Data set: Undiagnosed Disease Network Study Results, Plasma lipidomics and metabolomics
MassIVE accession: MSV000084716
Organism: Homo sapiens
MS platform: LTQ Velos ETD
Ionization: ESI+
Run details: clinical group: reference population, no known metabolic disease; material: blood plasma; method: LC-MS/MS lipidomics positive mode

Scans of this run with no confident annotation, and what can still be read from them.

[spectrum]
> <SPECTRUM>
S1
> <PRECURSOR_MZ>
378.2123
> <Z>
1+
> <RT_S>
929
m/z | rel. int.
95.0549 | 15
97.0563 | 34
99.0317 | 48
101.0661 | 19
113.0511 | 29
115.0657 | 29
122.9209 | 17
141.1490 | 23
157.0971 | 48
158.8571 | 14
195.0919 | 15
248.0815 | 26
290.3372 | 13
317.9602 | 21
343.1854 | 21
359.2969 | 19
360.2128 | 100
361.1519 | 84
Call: Low-mass fragments fit 157.0971 C7H13N2O2+.

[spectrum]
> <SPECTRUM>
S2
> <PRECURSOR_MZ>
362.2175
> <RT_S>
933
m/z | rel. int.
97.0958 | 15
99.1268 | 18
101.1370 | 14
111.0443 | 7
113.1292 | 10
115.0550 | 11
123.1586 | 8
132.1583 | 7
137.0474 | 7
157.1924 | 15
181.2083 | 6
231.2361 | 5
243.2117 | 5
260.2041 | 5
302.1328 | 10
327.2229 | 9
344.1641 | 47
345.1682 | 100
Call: The ion is C17H32NO7+. A better scan would help confirm this.

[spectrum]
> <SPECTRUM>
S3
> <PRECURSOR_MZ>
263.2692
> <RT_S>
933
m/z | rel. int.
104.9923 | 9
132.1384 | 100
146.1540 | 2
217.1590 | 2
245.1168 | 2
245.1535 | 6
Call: Ion formula probably C14H35N2O2+.
Peaks: m/z 132.1384 C7H18NO+

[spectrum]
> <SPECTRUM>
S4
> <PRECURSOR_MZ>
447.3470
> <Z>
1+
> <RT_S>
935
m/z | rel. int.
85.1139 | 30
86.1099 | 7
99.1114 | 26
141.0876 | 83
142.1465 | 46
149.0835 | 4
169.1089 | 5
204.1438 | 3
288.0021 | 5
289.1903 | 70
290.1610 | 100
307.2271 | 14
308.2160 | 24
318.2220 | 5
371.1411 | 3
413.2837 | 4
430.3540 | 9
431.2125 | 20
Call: Ion formula probably C28H47O4+. Some main peaks are unassigned, so the spectrum may be mixed.

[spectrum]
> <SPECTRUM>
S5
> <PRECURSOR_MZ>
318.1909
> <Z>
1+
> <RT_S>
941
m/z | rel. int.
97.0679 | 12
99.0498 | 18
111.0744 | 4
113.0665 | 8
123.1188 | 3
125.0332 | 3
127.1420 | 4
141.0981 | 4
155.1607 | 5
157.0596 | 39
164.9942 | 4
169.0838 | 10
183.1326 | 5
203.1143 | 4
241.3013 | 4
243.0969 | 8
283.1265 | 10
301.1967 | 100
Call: The ion is C15H28NO6+. A better scan would help confirm this. Some main peaks are unassigned, so the spectrum may be mixed.

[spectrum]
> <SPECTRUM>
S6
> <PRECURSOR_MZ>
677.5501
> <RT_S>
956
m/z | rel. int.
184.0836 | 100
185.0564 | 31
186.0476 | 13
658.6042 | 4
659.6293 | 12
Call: Ion formula probably C37H76N2O6P+. What was isolated is the M+2 isotope of that ion.

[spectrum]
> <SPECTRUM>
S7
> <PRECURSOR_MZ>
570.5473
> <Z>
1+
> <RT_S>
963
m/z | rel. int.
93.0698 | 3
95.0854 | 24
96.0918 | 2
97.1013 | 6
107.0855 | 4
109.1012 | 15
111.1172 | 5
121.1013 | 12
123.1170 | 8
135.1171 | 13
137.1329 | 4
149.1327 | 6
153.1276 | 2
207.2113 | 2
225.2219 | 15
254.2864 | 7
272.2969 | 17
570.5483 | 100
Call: Low-mass fragments fit 153.1276 C10H17O+, 149.1327 C11H17+, 137.1329 C10H17+, 135.1171 C10H15+, 123.1170 C9H15+, 121.1013 C9H13+, 111.1172 C8H15+, 109.1012 C8H13+, 107.0855 C8H11+, 97.1013 C7H13+, 95.0854 C7H11+, 93.0698 C7H9+.

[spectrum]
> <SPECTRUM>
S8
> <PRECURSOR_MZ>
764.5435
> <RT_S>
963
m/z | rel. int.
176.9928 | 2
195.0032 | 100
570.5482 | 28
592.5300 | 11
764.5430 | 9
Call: Ion formula probably C40H79NO10P+. A better scan would help confirm this. Some main peaks are unassigned, so the spectrum may be mixed.

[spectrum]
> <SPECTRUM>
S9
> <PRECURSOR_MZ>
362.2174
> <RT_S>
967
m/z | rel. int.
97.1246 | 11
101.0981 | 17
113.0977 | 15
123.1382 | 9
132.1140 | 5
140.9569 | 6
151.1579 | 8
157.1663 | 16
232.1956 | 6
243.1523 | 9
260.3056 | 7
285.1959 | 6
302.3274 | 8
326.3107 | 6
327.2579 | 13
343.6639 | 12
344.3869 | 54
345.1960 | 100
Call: The ion is C17H32NO7+. A better scan would help confirm this.

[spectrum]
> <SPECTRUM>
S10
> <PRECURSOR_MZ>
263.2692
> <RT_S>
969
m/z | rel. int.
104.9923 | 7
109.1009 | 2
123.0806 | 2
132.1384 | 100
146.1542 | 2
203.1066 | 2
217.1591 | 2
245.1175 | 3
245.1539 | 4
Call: Ion formula probably C14H35N2O2+.
Peaks: m/z 132.1384 C7H18NO+

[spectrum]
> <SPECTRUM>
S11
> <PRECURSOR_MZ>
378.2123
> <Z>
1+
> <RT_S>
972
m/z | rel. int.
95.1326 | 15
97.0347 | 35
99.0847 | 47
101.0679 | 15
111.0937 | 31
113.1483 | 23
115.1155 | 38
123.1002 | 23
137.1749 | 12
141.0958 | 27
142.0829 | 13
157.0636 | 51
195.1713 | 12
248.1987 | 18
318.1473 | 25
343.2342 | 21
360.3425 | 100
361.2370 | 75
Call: Ion formula probably C17H32NO8+. A better scan would help confirm this.

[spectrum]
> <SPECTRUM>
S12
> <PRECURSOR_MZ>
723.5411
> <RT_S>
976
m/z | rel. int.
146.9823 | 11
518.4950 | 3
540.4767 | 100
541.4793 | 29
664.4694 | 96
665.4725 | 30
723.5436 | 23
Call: A weak lead: SM 34:2;O2, C39H77N2O6P, [M+Na]+.
Peaks: m/z 723.5436 precursor; m/z 664.4694 C36H68NNaO6P+; m/z 146.9823 C2H5NaO4P+

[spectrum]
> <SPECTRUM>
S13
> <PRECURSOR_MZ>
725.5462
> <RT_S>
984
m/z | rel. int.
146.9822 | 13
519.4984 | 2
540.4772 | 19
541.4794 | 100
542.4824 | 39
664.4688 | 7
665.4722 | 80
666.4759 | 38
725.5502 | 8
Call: A weak lead: SM 34:2;O2, C39H77N2O6P, [M+Na]+. What was isolated is the M+2 isotope of that ion.

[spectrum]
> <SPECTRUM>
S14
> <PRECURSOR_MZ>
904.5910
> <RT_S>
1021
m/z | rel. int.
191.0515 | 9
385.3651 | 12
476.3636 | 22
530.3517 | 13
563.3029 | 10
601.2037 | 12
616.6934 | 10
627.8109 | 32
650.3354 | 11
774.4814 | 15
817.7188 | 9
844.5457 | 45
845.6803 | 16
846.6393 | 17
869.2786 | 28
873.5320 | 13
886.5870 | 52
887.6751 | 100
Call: Ion formula probably C47H87NO13P+. A better scan would help confirm this.

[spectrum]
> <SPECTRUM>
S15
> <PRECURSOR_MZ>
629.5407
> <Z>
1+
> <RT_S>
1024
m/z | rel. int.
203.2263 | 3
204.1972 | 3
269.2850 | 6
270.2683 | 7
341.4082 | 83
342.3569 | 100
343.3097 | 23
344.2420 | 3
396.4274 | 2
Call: Ion formula probably C41H71O4+. What was isolated is the M+2 isotope of that ion.

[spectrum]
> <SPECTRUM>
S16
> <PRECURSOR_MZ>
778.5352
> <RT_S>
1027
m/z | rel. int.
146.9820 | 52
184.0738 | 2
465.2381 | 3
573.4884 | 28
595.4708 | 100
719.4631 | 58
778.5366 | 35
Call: Ion formula probably C42H78NNaO8P+. Likely class: Glycerophospholipids.
Peaks: m/z 778.5366 precursor; m/z 719.4631 C39H69NaO8P+; m/z 573.4884 C37H65O4+; m/z 146.9820 C2H5NaO4P+

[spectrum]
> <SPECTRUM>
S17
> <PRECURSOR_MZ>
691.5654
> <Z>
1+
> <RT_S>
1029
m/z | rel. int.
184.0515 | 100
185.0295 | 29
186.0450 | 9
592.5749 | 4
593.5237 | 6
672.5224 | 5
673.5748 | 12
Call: Likely inorganic or metal-containing ion. A better scan would help confirm this.

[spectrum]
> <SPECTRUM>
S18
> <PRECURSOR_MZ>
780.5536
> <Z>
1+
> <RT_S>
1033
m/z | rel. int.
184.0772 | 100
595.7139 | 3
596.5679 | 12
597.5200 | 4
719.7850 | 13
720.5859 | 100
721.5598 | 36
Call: Ion formula probably C44H79NO8P+. A better scan would help confirm this.

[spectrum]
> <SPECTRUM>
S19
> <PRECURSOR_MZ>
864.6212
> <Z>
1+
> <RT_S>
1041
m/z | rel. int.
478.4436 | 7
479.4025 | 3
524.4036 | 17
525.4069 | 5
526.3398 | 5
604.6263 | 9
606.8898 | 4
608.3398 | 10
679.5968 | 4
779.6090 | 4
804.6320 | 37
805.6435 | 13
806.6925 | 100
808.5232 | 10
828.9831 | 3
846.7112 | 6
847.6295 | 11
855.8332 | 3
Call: Ion formula probably C46H90NO11S+. A better scan would help confirm this. Some main peaks are unassigned, so the spectrum may be mixed.

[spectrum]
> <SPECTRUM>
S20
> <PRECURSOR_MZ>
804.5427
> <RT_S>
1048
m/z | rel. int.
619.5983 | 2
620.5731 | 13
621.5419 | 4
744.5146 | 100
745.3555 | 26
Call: The ion is C44H78NNaO8P+. What was isolated is the M+2 isotope of that ion.

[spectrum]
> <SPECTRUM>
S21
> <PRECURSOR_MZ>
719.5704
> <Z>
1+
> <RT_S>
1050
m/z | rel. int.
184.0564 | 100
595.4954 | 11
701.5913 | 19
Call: Ion formula probably C39H80N2O7P+. A better scan would help confirm this.

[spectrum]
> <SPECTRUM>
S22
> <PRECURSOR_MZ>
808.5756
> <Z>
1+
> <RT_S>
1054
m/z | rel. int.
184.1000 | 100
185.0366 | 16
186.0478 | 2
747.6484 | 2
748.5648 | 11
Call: Ion formula probably C46H81NO8P+. What was isolated is the M+2 isotope of that ion.

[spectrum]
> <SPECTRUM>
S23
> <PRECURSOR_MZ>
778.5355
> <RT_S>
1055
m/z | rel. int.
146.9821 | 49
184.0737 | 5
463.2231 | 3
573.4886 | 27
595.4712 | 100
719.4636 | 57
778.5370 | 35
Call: Ion formula probably C42H78NNaO8P+. Likely class: Glycerophospholipids.
Peaks: m/z 778.5370 precursor; m/z 719.4636 C39H69NaO8P+; m/z 573.4886 C37H65O4+; m/z 146.9821 C2H5NaO4P+

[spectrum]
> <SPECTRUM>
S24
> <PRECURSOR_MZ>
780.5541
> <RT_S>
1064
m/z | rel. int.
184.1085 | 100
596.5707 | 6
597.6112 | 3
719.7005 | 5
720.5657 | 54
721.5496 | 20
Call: Ion formula probably C44H79NO8P+. A better scan would help confirm this.

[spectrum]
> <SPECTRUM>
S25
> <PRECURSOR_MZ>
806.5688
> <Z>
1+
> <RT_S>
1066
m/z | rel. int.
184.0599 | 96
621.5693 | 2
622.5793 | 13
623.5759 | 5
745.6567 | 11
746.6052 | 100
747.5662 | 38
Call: Ion formula probably C46H81NO8P+.
